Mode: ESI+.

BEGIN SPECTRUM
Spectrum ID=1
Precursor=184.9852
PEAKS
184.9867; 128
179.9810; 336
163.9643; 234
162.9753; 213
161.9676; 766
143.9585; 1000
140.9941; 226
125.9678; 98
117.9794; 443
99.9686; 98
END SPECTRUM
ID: Likely inorganic or metal-containing ion. Estimated probability 0.80. RT 14.0 min.

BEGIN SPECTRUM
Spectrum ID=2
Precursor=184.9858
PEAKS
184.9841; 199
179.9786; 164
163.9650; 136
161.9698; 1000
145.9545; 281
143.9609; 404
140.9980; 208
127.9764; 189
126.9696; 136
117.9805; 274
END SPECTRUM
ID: Likely inorganic or metal-containing ion. Estimated probability 0.80. RT 14.1 min.

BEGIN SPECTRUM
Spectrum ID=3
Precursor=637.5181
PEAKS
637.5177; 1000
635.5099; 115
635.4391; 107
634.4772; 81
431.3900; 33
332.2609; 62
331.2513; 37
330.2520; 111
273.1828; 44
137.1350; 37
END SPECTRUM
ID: Tentative composition C40H70NaO4+. Another ion of the same compound would help confirm this. RT 14.2 min.

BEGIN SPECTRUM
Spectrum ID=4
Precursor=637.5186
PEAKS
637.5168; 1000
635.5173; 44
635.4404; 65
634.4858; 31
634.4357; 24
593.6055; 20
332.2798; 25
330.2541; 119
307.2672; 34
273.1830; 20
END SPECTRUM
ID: Tentative composition C40H70NaO4+. Another ion of the same compound would help confirm this. RT 14.2 min.

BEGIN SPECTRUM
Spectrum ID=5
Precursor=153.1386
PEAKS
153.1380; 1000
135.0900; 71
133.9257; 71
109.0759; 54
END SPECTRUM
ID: Tentative composition C9H17N2+. RT 14.3 min.

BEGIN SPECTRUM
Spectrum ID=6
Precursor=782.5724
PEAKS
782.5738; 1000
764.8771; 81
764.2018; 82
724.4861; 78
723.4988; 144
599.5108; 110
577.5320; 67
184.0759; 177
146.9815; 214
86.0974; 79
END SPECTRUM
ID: Precursor loses C3H9N to 723.4988. RT 14.5 min.

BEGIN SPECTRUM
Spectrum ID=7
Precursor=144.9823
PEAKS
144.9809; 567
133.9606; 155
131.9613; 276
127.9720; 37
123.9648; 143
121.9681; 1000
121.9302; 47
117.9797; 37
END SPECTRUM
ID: Likely inorganic or metal-containing ion. Estimated probability 0.80. RT 14.5 min.

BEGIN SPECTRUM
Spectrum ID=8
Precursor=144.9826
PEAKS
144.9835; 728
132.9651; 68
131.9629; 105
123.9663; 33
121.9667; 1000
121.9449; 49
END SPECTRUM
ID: Likely inorganic or metal-containing ion. Estimated probability 0.80. RT 14.5 min.

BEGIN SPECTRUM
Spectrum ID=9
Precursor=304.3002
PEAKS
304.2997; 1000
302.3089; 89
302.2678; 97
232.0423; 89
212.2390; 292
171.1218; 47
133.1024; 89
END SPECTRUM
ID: Tentative composition C21H38N+. This scan alone may not settle the call. RT 14.5 min.

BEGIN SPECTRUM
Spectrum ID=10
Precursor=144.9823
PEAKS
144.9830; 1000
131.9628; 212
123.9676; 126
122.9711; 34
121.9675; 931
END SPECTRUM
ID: Likely inorganic or metal-containing ion. Estimated probability 0.80. RT 14.5 min.

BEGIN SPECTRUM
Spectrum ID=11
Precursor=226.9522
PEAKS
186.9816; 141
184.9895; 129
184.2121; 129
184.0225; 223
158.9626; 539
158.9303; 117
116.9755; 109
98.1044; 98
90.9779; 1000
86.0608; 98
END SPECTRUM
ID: Likely inorganic or metal-containing ion. Estimated probability 0.80. RT 14.6 min.

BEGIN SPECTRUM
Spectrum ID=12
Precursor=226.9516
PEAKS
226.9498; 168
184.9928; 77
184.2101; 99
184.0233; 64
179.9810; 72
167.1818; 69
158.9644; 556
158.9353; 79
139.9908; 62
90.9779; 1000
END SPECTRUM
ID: Likely inorganic or metal-containing ion. Estimated probability 0.80. RT 14.6 min.

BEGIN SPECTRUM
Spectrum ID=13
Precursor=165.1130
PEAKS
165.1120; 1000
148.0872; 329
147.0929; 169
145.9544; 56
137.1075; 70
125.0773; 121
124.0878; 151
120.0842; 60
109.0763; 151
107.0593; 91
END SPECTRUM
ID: Ion formula C8H13N4+; adduct and structure open. This scan alone may not settle the call. RT 14.6 min.

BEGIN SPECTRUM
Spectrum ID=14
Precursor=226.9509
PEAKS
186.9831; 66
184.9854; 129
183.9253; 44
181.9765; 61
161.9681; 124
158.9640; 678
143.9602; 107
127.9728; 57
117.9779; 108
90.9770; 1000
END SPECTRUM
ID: Likely inorganic or metal-containing ion. Estimated probability 0.80. RT 14.7 min.

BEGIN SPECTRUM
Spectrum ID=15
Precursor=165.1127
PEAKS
165.1145; 1000 C8H13N4+ precursor
149.0880; 37
148.0860; 279 C8H10N3+
147.0894; 55
129.0688; 48
125.9713; 37
125.0818; 55 C5H9N4+
83.0612; 55
END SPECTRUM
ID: Ion formula C8H13N4+; adduct and structure open. This scan alone may not settle the call. Estimated probability 0.94. RT 14.7 min.
Candidates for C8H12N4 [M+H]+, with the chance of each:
- 4-N-cyclopropyl-6-methylpyrimidine-2,4-diamine, Cc1cc(NC2CC2)nc(N)n1 0.07
- (4,4,6-trimethyl-1H-pyrimidin-2-yl)cyanamide, CC1=CC(C)(C)N=C(NC#N)N1 0.03
- not listed 0.90

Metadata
Organism: Mus musculus
Acquired on: maXis
Preparation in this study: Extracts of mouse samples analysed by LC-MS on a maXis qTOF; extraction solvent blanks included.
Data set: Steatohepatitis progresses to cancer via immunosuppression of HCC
